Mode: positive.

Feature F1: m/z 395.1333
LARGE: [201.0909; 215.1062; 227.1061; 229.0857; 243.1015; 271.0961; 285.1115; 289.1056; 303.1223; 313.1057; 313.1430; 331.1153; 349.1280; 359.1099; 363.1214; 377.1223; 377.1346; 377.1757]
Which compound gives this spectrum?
Likely formula C19H22O9 ([M+H]+, ion C19H23O9+). Observed at 3.1 min.

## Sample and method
Source given for the study: environmental samples
Preparation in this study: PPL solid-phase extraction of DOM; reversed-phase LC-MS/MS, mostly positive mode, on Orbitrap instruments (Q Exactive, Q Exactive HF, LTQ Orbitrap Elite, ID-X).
Material: algae extract 45% in marine DOM
Method: laboratory 9
Extract: PPL solid-phase extraction
Title: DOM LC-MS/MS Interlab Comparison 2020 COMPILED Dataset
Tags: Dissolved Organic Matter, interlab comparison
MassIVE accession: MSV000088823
